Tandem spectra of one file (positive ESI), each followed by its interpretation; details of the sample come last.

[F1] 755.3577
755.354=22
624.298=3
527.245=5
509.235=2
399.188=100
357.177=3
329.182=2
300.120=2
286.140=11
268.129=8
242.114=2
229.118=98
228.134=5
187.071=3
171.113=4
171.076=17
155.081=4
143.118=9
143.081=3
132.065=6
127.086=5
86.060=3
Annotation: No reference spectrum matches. Formula candidates: C31H55N4O17+ (score 0.14, explains 100%). Fragments with one fitting formula: 171.076 C7H11N2O3+, 143.118 C7H15N2O+, 132.065 C5H10NO3+. Retention 114 s.

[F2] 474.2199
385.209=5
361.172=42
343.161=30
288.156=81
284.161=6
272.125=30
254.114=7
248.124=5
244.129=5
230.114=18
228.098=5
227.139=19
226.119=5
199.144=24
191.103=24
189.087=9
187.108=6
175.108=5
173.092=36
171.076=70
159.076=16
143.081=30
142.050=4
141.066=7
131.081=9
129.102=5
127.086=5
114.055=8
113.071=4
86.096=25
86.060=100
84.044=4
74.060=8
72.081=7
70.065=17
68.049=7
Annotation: Tentative composition C19H32N5O9+. Another ion of the same compound would help confirm this. Confidence 0.73. Retention 114 s.
Peaks: 68.049 = C4H6N+ | 70.065 = C4H8N+ | 72.081 = C4H10N+ | 74.060 = C3H8NO+ | 84.044 = C4H6NO+ | 86.060 = C4H8NO+ | 86.096 = C5H12N+ | 114.055 = C5H8NO2+ | 127.086 = C6H11N2O+ | 129.102 = C6H13N2O+ | 131.081 = C5H11N2O2+ | 141.066 = C6H9N2O2+ | 143.081 = C6H11N2O2+ | 159.076 = C6H11N2O3+ | 171.076 = C7H11N2O3+ | 173.092 = C7H13N2O3+ | 175.108 = C7H15N2O3+ | 187.108 = C8H15N2O3+ | 189.087 = C7H13N2O4+ | 191.103 = C7H15N2O4+ | 199.144 = C10H19N2O2+ | 226.119 = C10H16N3O3+ | 227.139 = C11H19N2O3+ | 228.098 = C9H14N3O4+ | 230.114 = C9H16N3O4+ | 244.129 = C10H18N3O4+ | 248.124 = C9H18N3O5+ | 254.114 = C11H16N3O4+ | 272.125 = C11H18N3O5+ | 284.161 = C13H22N3O4+ | 288.156 = C12H22N3O5+ | 343.161 = C14H23N4O6+ | 361.172 = C14H25N4O7+ | 385.209 = C17H29N4O6+ loss of C2H3NO3

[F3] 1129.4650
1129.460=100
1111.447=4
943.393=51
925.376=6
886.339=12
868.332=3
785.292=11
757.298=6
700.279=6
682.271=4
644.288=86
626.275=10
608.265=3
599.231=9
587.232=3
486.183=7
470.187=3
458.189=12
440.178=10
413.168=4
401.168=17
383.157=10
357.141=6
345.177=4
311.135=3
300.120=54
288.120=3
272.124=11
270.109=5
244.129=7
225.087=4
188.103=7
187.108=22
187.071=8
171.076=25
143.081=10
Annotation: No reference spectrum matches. Formula: undetermined. Fragments with one fitting formula: 171.076 C7H11N2O3+, 143.081 C6H11N2O2+. Retention 115 s.

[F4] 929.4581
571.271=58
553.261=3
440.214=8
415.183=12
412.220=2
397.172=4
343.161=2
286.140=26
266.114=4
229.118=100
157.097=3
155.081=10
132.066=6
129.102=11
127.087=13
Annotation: Tentative composition C34H65N12O18+. Another ion of the same compound would help confirm this. Confidence 0.64. Retention 115 s.
Peaks: 127.087 = C6H11N2O+ | 129.102 = C6H13N2O+ | 132.066 = C5H10NO3+ | 155.081 = C7H11N2O2+ | 229.118 = C10H17N2O4+

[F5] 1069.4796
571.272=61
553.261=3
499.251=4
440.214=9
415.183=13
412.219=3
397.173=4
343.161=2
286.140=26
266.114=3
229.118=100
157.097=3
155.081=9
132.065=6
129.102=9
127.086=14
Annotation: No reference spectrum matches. Formula: undetermined. Fragments with one fitting formula: 155.081 C7H11N2O2+, 132.065 C5H10NO3+, 129.102 C6H13N2O+, 127.086 C6H11N2O+. Retention 116 s.

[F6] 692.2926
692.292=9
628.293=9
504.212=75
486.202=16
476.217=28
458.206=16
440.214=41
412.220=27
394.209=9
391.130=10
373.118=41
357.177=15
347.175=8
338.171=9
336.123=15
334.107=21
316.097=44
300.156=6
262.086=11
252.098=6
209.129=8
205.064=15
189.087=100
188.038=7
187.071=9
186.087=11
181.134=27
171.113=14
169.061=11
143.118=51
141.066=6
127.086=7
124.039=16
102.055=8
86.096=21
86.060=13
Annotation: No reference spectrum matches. Formula: undetermined. Fragments with one fitting formula: 171.113 C8H15N2O2+, 169.061 C7H9N2O3+, 143.118 C7H15N2O+, 141.066 C6H9N2O2+, 127.086 C6H11N2O+, 124.039 C6H6NO2+, 102.055 C4H8NO2+, 86.096 C5H12N+, 86.060 C4H8NO+. Retention 116 s.

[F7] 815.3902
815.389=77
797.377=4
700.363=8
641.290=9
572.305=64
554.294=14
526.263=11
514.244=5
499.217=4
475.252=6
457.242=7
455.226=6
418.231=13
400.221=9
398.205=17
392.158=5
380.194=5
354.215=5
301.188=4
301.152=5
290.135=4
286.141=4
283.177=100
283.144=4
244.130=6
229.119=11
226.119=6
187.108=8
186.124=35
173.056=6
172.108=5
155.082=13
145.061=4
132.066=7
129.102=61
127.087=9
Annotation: Tentative composition C33H55N10O14+. Confidence 0.61. Retention 117 s.
Peaks: 127.087 = C6H11N2O+ | 129.102 = C6H13N2O+ | 132.066 = C5H10NO3+ | 155.082 = C7H11N2O2+ | 172.108 = C7H14N3O2+ | 173.056 = C6H9N2O4+ | 186.124 = C8H16N3O2+ | 187.108 = C8H15N2O3+ | 226.119 = C10H16N3O3+ | 283.177 = C13H23N4O3+ | 286.141 = C13H16N7O+ | 700.363 = C29H50N9O11+ | 797.377 = C33H53N10O13+ loss of H2O | 815.389 = C33H55N10O14+ precursor

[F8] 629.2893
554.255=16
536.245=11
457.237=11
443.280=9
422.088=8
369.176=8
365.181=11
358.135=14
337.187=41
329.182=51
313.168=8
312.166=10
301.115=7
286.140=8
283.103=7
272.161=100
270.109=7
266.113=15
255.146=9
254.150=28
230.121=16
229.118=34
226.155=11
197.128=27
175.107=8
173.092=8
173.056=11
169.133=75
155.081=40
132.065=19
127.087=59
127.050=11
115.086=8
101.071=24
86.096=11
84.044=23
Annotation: Ion C25H41N8O11+, likely [M+H]+ of C25H40N8O11; structure open. Confidence 0.80. Retention 121 s.
Peaks: 84.044 = C4H6NO+ | 86.096 = C5H12N+ | 101.071 = C4H9N2O+ | 115.086 = C5H11N2O+ | 127.050 = C5H7N2O2+ | 127.087 = C6H11N2O+ | 132.065 = C5H10NO3+ | 155.081 = C7H11N2O2+ | 169.133 = C9H17N2O+ | 173.056 = C6H9N2O4+ | 173.092 = C7H13N2O3+ | 175.107 = C7H15N2O3+ | 197.128 = C10H17N2O2+ | 226.155 = C11H20N3O2+ | 229.118 = C10H17N2O4+ | 254.150 = C12H20N3O3+ | 255.146 = C11H19N4O3+ | 266.113 = C12H16N3O4+ | 270.109 = C11H16N3O5+ | 272.161 = C12H22N3O4+ | 457.237 = C14H33N8O9+ | 554.255 = C23H36N7O9+ loss of C2H5NO2
Chance of each structure for C25H40N8O11 [M+H]+: 0.17 CC(C)C(NC(=O)C1CCCN1C(=O)CNC(=O)C(CCC(N)=O)NC(=O)C(CC(=O)O)NC(=O)CN)C(=O)NCC(=O)O (in silico) | 0.83 other

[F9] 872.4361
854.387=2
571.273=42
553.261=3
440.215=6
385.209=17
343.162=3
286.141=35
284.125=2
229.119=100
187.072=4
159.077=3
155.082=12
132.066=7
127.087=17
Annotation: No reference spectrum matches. Formula: undetermined. Fragments with one fitting formula: 155.082 C7H11N2O2+, 132.066 C5H10NO3+, 127.087 C6H11N2O+. Retention 122 s.

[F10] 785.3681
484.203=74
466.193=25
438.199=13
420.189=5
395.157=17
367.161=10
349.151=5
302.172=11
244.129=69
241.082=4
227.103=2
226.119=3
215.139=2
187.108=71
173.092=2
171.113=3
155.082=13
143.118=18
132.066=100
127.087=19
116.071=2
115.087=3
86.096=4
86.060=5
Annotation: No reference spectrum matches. Formula: undetermined. Fragments with one fitting formula: 155.082 C7H11N2O2+, 143.118 C7H15N2O+, 132.066 C5H10NO3+, 127.087 C6H11N2O+. Retention 122 s.

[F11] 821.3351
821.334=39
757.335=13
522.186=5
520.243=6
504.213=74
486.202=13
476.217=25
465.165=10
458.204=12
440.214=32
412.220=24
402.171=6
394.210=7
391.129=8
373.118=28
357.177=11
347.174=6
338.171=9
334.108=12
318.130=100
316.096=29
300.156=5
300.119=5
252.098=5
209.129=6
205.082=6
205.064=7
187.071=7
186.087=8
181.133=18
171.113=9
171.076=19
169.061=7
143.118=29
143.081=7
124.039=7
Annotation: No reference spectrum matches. Formula: undetermined. Fragments with one fitting formula: 171.113 C8H15N2O2+, 171.076 C7H11N2O3+, 169.061 C7H9N2O3+, 143.118 C7H15N2O+, 143.081 C6H11N2O2+, 124.039 C6H6NO2+. Retention 124 s.

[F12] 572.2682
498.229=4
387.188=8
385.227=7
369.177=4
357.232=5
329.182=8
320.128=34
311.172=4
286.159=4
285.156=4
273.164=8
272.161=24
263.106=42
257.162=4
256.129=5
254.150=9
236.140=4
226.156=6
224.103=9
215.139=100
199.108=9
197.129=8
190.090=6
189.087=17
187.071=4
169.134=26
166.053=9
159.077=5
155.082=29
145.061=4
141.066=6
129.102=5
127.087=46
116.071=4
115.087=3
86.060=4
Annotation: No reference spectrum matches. Formula: undetermined. Fragments with one fitting formula: 169.134 C9H17N2O+, 159.077 C6H11N2O3+, 155.082 C7H11N2O2+, 141.066 C6H9N2O2+, 129.102 C6H13N2O+, 127.087 C6H11N2O+. Retention 128 s.

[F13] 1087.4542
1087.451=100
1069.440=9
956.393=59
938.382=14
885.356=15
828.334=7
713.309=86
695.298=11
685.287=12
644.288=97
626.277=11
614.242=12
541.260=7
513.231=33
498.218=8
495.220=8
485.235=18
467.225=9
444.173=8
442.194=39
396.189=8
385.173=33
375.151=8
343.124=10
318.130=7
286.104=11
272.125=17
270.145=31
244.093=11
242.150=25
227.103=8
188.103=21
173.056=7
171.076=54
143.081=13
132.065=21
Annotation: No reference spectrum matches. Formula: undetermined. Fragments with one fitting formula: 173.056 C6H9N2O4+, 171.076 C7H11N2O3+, 143.081 C6H11N2O2+, 132.065 C5H10NO3+. Retention 129 s.

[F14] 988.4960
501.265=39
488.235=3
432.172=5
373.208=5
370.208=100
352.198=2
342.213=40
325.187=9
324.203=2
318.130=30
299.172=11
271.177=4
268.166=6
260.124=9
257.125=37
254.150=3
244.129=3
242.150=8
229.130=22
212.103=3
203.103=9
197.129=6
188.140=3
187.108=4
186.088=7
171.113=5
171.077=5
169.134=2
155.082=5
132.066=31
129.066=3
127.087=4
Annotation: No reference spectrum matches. Formula: undetermined. Fragments with one fitting formula: 171.077 C7H11N2O3+, 155.082 C7H11N2O2+, 132.066 C5H10NO3+. Retention 130 s.

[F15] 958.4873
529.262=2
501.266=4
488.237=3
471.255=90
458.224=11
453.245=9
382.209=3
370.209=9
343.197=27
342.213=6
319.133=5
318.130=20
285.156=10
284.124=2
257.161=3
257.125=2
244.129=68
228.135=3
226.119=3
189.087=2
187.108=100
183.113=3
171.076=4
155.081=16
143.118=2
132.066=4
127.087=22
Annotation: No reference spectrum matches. Formula: undetermined. Fragments with one fitting formula: 155.081 C7H11N2O2+, 127.087 C6H11N2O+. Retention 131 s.

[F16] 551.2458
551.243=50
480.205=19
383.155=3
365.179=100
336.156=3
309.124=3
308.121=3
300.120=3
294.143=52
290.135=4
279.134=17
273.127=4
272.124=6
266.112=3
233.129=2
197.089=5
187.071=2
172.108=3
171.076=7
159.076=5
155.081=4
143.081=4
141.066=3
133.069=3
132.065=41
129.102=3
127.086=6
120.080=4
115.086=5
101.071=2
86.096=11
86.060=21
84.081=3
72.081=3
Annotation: Ion C22H36N6NaO9+, likely [M+Na]+ of C22H36N6O9; structure open. Another ion of the same compound would help confirm this. Confidence 0.83. Retention 131 s.
Peaks: 86.060 = C4H8NO+ | 86.096 = C5H12N+ | 115.086 = C5H11N2O+ | 127.086 = C6H11N2O+ | 132.065 = C5H10NO3+ | 143.081 = C6H11N2O2+ | 159.076 = C6H11N2O3+ | 171.076 = C7H11N2O3+ | 197.089 = C7H14N2NaO3+ | 272.124 = C11H18N3O5+ | 294.143 = C12H21N3NaO4+ | 480.205 = C19H31N5NaO8+ loss of C3H5NO | 551.243 = C22H36N6NaO9+ precursor

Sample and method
Organism: Burkholderia
Acquired on: Orbitrap ID-X
Study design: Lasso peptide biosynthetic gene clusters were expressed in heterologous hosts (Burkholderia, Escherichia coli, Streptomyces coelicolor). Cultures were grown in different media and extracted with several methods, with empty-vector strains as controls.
Sample: extract: methanol pellet extraction; method: Orbitrap ID-X LC-MS/MS; medium: 2S4G
Study: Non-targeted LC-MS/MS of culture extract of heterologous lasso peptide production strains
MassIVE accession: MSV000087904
